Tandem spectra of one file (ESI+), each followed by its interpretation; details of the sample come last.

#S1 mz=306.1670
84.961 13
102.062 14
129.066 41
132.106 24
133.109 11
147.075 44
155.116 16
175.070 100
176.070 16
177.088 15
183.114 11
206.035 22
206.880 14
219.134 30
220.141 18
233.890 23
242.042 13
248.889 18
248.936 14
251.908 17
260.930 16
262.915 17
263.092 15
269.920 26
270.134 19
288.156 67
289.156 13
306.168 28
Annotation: Likely formula C12H23N3O6 ([M+H]+, ion C12H24N3O6+). Class: Polypeptides. A better scan would help confirm this. Estimated probability 0.92. Retention time: 0.9 min.
Peak assignments: 306.168 C12H24N3O6+ precursor; 288.156 C12H22N3O5+ (H2O lost); 219.134 C9H19N2O4+ (C3H5NO2 lost); 183.114 C9H15N2O2+; 177.088 C6H13N2O4+; 176.070 C10H10NO2+; 175.070 C6H11N2O4+; 155.116 C8H15N2O+; 147.075 C5H11N2O3+; 129.066 C5H9N2O2+
Structure candidates for C12H23N3O6 [M+H]+, most likely first: Ser-Ser-Leu, CC(C)CC(NC(=O)C(CO)NC(=O)C(N)CO)C(=O)O: 0.30; Ser-Ser-Ile, CCC(C)C(NC(=O)C(CO)NC(=O)C(N)CO)C(=O)O: 0.10; not listed: 0.60

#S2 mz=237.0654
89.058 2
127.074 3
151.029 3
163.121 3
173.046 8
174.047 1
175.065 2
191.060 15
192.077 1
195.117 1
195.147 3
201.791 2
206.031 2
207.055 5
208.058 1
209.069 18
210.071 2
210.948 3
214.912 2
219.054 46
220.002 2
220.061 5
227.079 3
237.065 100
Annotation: Likely formula C14H8N2O2 ([M+H]+, ion C14H9N2O2+). A better scan would help confirm this. Estimated probability 0.84. Retention time: 0.8 min.
Peak assignments: 237.065 C14H9N2O2+ precursor; 209.069 C13H9N2O+ (CO lost); 207.055 C13H7N2O+ (CH2O lost); 191.060 C13H7N2+ (CH2O2 lost)
Structure candidates for C14H8N2O2 [M+H]+, most likely first: O=c1[nH]c2cc3c4c(cccc4c2[nH]c1=O)C=C3: 0.22; O=c1ccc2nc(O)cc3c4ccccc4n1c23: 0.09; O=c1cccc(C#CC#Cc2cccc(=O)[nH]2)[nH]1: 0.07; not listed: 0.62

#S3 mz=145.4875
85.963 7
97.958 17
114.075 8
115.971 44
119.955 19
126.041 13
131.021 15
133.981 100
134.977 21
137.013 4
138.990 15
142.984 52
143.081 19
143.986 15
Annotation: Reads as inorganic or metal-containing ion. Estimated probability 0.80. Retention time: 0.9 min.

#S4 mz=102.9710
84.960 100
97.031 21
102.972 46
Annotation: Reads as inorganic or metal-containing ion. A better scan would help confirm this. Estimated probability 0.78. Retention time: 0.9 min.

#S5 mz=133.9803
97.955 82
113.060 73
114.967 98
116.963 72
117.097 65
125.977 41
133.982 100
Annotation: Reads as inorganic or metal-containing ion. A better scan would help confirm this. Estimated probability 0.72. Retention time: 1.0 min.

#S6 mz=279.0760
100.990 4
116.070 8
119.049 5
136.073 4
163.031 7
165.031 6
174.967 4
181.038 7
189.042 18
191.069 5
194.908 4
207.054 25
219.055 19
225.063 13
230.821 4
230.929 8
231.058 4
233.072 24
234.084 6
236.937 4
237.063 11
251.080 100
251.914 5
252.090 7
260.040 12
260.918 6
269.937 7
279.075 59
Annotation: Best ion formula, uncertain: C16H11N2O3+. A better scan would help confirm this. Estimated probability 0.74. Retention time: 0.9 min.
Peak assignments: 279.075 C16H11N2O3+ precursor; 251.080 C15H11N2O2+ (CO lost); 233.072 C15H9N2O+ (CH2O2 lost); 207.054 C13H7N2O+ (C3H4O2 lost); 165.031 C7H5N2O3+; 119.049 C8H7O+

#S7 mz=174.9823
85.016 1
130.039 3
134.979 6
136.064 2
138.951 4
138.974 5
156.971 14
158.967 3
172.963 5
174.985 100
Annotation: Reads as inorganic or metal-containing ion. Estimated probability 0.80. Retention time: 1.0 min.

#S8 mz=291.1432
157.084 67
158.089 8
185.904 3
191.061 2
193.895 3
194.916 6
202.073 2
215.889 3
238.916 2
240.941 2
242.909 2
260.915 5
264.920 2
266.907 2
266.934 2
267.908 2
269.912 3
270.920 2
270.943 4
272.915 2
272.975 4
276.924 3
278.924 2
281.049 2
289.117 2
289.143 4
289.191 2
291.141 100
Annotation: Best ion formula, uncertain: C11H24NaO7+. Another ion of the same compound would help confirm this. Estimated probability 0.66. Retention time: 0.9 min.

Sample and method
Sample origin: Homo sapiens
Mass spectrometer: maXis
Method: C18 reverse phase, ESI positive, maXis
Material: facial skin swab
Clinical group: healthy
Extract: ethanol-water 1:1
Dataset: Shiseido skin samples
